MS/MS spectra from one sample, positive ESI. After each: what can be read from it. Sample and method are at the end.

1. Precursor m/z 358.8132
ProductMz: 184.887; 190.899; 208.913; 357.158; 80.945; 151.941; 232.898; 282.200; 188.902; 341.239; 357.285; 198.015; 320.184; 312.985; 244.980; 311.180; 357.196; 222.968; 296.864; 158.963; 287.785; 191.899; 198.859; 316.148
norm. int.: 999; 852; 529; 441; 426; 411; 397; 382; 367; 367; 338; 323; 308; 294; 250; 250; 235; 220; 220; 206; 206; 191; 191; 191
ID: Likely inorganic or metal-containing ion. Eluted at 13.6 min.

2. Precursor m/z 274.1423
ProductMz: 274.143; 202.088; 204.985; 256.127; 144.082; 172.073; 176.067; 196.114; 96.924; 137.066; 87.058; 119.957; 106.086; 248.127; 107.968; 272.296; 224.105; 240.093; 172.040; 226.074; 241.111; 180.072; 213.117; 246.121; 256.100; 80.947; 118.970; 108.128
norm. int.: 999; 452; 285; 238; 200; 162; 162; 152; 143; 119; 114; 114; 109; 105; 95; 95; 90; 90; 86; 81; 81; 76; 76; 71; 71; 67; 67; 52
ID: Best ion formula, uncertain: C16H20NO3+. Eluted at 14.2 min.

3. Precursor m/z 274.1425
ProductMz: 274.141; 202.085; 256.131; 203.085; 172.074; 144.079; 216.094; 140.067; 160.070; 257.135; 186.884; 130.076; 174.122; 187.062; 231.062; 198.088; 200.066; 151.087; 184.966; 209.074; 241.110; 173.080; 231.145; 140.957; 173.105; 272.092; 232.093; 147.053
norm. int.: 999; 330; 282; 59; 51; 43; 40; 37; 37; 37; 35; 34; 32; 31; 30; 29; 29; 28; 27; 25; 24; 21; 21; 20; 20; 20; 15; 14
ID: Best ion formula, uncertain: C16H20NO3+. Eluted at 14.6 min.
Peaks: 274.141 precursor; 256.131 C16H18NO2+ (H2O lost); 202.085 C12H12NO2+ (C4H8O lost); 172.074 C11H10NO+ (C5H10O2 lost); 144.079 C10H10N+ (C6H10O3 lost); 130.076 C10H10+•
Possible structures (probability): Edulinine, COc1c(CC(O)C(C)(C)O)c(=O)n(C)c2ccccc12 as [M+H-H2O]+ (20%); Orijanone, COc1c(CC(=O)C(C)C)c(=O)n(C)c2ccccc12 as [M+H]+ (4%); C=C(C)C(O)Cc1c(OC)c2ccccc2n(C)c1=O as [M+H]+ (3%); not listed (73%)

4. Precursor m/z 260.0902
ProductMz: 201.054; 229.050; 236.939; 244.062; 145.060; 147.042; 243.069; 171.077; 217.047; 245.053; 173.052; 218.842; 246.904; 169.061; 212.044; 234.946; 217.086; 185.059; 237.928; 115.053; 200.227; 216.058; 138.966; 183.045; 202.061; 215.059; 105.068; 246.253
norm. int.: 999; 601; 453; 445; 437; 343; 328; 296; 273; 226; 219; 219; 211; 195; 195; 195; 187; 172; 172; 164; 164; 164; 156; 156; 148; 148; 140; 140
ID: Best ion formula, uncertain: C14H14NO4+. Eluted at 15.0 min.

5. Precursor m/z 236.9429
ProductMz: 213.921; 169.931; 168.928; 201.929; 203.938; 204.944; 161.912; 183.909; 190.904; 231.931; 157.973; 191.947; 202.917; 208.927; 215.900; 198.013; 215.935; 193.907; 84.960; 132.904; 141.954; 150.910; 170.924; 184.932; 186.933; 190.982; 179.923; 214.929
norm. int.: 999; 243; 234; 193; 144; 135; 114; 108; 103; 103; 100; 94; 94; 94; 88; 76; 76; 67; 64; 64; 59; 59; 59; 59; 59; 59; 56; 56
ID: Likely inorganic or metal-containing ion. Eluted at 15.0 min.

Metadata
Sample origin: Citrus sinensis
Mass spectrometer: maXis 4G
Preparation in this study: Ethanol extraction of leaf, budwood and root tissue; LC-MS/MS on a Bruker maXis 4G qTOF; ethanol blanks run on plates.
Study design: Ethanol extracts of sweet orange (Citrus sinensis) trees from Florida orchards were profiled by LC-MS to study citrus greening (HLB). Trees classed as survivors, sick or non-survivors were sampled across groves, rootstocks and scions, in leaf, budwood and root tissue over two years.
This injection: strain: Temple scion; setting: orchard grove; genotype: rootstock Cleopatra Mandarin; extract: ethanol; disease rating: 3; material: Leaf
Dataset: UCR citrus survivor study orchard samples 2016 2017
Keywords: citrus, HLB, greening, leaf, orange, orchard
